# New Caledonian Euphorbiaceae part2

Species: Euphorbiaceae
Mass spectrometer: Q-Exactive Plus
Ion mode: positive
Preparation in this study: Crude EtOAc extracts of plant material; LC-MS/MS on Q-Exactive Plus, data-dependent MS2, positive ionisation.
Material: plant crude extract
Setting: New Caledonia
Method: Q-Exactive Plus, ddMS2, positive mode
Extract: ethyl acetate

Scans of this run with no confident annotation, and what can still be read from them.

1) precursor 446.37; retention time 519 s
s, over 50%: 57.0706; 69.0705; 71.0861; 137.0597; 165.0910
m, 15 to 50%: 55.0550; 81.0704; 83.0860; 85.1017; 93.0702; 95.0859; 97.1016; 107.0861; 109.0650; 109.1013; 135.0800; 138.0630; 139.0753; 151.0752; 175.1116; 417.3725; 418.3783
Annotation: Tentative composition C29H49O3+. What was isolated is the M+1 isotope of that ion. Confidence 0.65.

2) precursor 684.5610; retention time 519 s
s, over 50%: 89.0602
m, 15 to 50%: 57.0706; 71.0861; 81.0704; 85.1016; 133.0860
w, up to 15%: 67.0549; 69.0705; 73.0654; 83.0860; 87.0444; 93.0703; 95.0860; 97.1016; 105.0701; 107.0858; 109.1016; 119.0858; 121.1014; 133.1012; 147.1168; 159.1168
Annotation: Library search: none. No formula scored well. Low-mass fragments fit 159.1168 C12H15+, 147.1168 C11H15+, 133.1012 C10H13+, 133.0860 C6H13O3+, 119.0858 C9H11+, 109.1016 C8H13+, 107.0858 C8H11+, 105.0701 C8H9+, 97.1016 C7H13+, 95.0860 C7H11+, 93.0703 C7H9+, 89.0602 C4H9O2+, 87.0444 C4H7O2+, 85.1016 C6H13+, 83.0860 C6H11+, 81.0704 C6H9+, 73.0654 C4H9O+, 71.0861 C5H11+, 69.0705 C5H9+. Often a marker: 133.0860 (polyethylene glycol unit), 89.0602 (polyethylene glycol unit); isomers are possible.

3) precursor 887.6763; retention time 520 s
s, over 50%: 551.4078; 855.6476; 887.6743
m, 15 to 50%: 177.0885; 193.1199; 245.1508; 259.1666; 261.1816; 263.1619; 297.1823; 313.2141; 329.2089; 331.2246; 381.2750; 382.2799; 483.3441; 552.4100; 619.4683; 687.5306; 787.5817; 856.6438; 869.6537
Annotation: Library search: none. No formula scored well.

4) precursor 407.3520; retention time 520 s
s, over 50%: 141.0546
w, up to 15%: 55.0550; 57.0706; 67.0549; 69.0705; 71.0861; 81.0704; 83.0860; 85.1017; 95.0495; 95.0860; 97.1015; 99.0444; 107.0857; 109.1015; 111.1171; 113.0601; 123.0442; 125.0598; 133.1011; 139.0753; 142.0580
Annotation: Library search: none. No formula scored well. Low-mass fragments fit 141.0546 C7H9O3+, 125.0598 C7H9O2+, 123.0442 C7H7O2+, 99.0444 C5H7O2+, 95.0495 C6H7O+, 71.0861 C5H11+, 69.0705 C5H9+.

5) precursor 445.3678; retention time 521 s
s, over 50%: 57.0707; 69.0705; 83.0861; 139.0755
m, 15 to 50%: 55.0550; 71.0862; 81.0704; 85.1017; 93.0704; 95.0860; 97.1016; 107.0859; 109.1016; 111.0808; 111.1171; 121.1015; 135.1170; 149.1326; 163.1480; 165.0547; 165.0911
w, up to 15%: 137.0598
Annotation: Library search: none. No formula scored well. Low-mass fragments fit 163.1480 C12H19+, 149.1326 C11H17+, 135.1170 C10H15+, 111.1171 C8H15+, 111.0808 C7H11O+, 109.1016 C8H13+, 107.0859 C8H11+, 97.1016 C7H13+, 95.0860 C7H11+, 93.0704 C7H9+, 85.1017 C6H13+, 83.0861 C6H11+, 81.0704 C6H9+.

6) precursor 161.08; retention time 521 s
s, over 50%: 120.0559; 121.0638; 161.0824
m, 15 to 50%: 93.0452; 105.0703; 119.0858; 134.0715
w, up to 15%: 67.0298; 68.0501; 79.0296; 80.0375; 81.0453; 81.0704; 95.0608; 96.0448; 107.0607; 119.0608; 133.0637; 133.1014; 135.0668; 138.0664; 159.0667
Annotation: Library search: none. No formula scored well. Low-mass fragments fit 107.0607 C6H7N2+, 96.0448 C5H6NO+, 95.0608 C5H7N2+, 93.0452 C5H5N2+, 81.0704 C6H9+, 81.0453 C4H5N2+, 79.0296 C4H3N2+.

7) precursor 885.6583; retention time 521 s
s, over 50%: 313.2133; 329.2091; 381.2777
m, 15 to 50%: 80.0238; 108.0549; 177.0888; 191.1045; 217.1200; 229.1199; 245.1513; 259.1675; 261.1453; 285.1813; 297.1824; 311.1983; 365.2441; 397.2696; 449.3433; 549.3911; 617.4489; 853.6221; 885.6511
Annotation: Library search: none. No formula scored well.

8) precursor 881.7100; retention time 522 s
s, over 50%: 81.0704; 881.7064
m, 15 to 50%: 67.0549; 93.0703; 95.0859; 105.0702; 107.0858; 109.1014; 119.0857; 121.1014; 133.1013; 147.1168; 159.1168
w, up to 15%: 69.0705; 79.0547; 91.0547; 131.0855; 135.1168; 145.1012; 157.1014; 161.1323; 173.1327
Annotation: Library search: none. No formula scored well. Low-mass fragments fit 173.1327 C13H17+, 161.1323 C12H17+, 159.1168 C12H15+, 157.1014 C12H13+, 147.1168 C11H15+, 145.1012 C11H13+, 135.1168 C10H15+, 133.1013 C10H13+, 131.0855 C10H11+, 119.0857 C9H11+, 109.1014 C8H13+, 107.0858 C8H11+, 105.0702 C8H9+, 95.0859 C7H11+, 93.0703 C7H9+, 91.0547 C7H7+, 81.0704 C6H9+, 79.0547 C6H7+, 69.0705 C5H9+, 67.0549 C5H7+. Often a marker: 91.0547 (benzyl or tropylium); isomers are possible.

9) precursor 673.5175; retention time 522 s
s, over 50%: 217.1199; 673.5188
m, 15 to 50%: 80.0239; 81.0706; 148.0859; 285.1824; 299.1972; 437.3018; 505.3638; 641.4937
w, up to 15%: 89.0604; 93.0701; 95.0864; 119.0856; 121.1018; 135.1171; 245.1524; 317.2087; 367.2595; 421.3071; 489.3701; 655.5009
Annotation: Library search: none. No formula scored well. Low-mass fragments fit 135.1171 C10H15+, 119.0856 C9H11+, 93.0701 C7H9+, 89.0604 C4H9O2+. Often a marker: 89.0604 (polyethylene glycol unit); isomers are possible.

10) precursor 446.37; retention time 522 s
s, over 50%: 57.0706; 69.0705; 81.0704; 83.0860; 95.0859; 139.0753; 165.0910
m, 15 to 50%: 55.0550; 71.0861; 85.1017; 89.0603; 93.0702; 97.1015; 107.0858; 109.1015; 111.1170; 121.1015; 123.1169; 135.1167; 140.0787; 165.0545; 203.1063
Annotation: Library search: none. No formula scored well. Low-mass fragments fit 135.1167 C10H15+, 123.1169 C9H15+, 111.1170 C8H15+, 109.1015 C8H13+, 107.0858 C8H11+, 97.1015 C7H13+, 95.0859 C7H11+, 93.0702 C7H9+, 89.0603 C4H9O2+, 85.1017 C6H13+, 83.0860 C6H11+, 81.0704 C6H9+, 71.0861 C5H11+, 69.0705 C5H9+. Often a marker: 89.0603 (polyethylene glycol unit); isomers are possible.

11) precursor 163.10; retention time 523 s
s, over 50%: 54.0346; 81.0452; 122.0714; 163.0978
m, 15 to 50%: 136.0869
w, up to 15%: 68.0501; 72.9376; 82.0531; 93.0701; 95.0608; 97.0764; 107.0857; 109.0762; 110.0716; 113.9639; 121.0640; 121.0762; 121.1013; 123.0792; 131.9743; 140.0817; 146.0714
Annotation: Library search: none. No formula scored well. Low-mass fragments fit 107.0857 C8H11+, 95.0608 C5H7N2+, 81.0452 C4H5N2+.

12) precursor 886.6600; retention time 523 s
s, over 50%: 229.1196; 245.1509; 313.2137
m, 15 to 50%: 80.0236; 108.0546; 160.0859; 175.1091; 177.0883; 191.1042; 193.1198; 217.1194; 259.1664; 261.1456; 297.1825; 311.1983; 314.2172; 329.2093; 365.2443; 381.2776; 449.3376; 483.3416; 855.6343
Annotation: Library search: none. No formula scored well.

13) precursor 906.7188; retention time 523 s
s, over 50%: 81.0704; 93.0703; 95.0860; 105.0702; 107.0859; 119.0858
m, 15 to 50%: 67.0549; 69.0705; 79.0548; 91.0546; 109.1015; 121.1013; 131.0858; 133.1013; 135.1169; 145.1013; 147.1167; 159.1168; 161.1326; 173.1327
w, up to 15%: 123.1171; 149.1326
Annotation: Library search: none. No formula scored well. Low-mass fragments fit 173.1327 C13H17+, 161.1326 C12H17+, 159.1168 C12H15+, 149.1326 C11H17+, 147.1167 C11H15+, 145.1013 C11H13+, 135.1169 C10H15+, 133.1013 C10H13+, 131.0858 C10H11+, 123.1171 C9H15+, 119.0858 C9H11+, 109.1015 C8H13+, 107.0859 C8H11+, 105.0702 C8H9+, 95.0860 C7H11+, 93.0703 C7H9+, 91.0546 C7H7+, 81.0704 C6H9+, 79.0548 C6H7+. Often a marker: 91.0546 (benzyl or tropylium); isomers are possible.

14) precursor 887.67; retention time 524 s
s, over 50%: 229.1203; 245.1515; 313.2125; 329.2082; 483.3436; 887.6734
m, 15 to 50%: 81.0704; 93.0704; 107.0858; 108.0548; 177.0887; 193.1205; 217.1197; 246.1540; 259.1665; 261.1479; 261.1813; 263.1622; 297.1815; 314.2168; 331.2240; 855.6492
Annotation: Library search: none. No formula scored well. Low-mass fragments fit 107.0858 C8H11+, 93.0704 C7H9+, 81.0704 C6H9+.

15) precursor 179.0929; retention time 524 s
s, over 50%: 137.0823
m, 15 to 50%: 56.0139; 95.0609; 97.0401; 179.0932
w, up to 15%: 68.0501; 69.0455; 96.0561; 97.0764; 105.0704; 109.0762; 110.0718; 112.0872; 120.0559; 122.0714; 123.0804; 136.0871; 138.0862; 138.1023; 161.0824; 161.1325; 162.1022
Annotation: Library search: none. No formula scored well. Low-mass fragments fit 161.0824 C8H9N4+, 137.0823 C6H9N4+, 136.0871 C7H10N3+, 110.0718 C5H8N3+, 97.0764 C5H9N2+, 97.0401 C4H5N2O+, 95.0609 C5H7N2+.

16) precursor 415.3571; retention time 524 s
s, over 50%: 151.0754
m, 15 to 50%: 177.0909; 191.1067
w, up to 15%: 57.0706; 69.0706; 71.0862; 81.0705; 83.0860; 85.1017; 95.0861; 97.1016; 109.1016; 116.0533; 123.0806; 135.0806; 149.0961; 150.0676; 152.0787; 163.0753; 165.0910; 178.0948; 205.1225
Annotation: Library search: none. No formula scored well. Low-mass fragments fit 149.0961 C10H13O+, 85.1017 C6H13+, 71.0862 C5H11+.

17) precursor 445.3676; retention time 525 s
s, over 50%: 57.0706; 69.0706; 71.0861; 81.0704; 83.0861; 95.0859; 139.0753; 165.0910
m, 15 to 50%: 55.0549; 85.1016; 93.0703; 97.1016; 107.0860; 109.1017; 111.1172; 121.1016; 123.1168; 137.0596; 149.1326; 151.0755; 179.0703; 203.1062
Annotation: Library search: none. No formula scored well. Low-mass fragments fit 149.1326 C11H17+, 123.1168 C9H15+, 111.1172 C8H15+, 109.1017 C8H13+, 107.0860 C8H11+, 97.1016 C7H13+, 95.0859 C7H11+, 93.0703 C7H9+, 85.1016 C6H13+, 83.0861 C6H11+, 81.0704 C6H9+, 71.0861 C5H11+.

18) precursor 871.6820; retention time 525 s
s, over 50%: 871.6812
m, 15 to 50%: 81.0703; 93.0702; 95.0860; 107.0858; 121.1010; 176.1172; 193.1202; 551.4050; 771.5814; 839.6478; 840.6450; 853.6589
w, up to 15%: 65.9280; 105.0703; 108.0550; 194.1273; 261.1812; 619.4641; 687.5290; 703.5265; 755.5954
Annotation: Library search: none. No formula scored well. Low-mass fragments fit 107.0858 C8H11+, 105.0703 C8H9+, 95.0860 C7H11+, 93.0702 C7H9+, 81.0703 C6H9+.

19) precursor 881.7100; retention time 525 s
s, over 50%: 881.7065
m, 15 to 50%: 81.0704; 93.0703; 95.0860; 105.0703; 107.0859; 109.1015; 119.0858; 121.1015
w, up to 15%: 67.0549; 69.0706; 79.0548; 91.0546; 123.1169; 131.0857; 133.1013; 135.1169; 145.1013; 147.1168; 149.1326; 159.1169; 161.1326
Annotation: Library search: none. No formula scored well. Low-mass fragments fit 161.1326 C12H17+, 159.1169 C12H15+, 149.1326 C11H17+, 147.1168 C11H15+, 145.1013 C11H13+, 135.1169 C10H15+, 133.1013 C10H13+, 131.0857 C10H11+, 123.1169 C9H15+, 119.0858 C9H11+, 109.1015 C8H13+, 107.0859 C8H11+, 105.0703 C8H9+, 95.0860 C7H11+, 93.0703 C7H9+, 91.0546 C7H7+, 81.0704 C6H9+, 79.0548 C6H7+. Often a marker: 91.0546 (benzyl or tropylium); isomers are possible.

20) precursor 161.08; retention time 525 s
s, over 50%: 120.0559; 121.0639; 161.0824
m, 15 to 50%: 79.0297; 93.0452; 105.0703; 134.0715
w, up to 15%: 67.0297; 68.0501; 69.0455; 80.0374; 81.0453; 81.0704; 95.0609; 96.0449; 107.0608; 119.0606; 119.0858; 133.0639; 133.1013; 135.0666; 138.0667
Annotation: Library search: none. No formula scored well. Low-mass fragments fit 107.0608 C6H7N2+, 96.0449 C5H6NO+, 95.0609 C5H7N2+, 93.0452 C5H5N2+, 81.0704 C6H9+, 81.0453 C4H5N2+, 79.0297 C4H3N2+, 67.0297 C3H3N2+.

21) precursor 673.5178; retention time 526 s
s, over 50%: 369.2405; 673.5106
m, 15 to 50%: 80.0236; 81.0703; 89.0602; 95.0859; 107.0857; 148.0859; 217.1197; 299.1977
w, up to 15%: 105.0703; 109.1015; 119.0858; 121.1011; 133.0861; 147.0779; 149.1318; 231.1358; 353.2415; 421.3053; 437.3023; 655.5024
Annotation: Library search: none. No formula scored well. Low-mass fragments fit 133.0861 C6H13O3+, 119.0858 C9H11+, 109.1015 C8H13+, 107.0857 C8H11+, 105.0703 C8H9+, 95.0859 C7H11+, 89.0602 C4H9O2+, 81.0703 C6H9+. Often a marker: 89.0602 (polyethylene glycol unit); isomers are possible.

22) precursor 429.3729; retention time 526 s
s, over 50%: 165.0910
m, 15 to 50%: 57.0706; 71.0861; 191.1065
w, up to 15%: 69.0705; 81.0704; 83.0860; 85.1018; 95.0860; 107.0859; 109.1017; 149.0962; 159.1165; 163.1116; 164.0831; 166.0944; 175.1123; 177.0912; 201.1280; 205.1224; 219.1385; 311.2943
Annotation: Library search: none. No formula scored well. Low-mass fragments fit 163.1116 C11H15O+, 149.0962 C10H13O+, 109.1017 C8H13+, 95.0860 C7H11+, 85.1018 C6H13+, 83.0860 C6H11+, 81.0704 C6H9+, 71.0861 C5H11+.
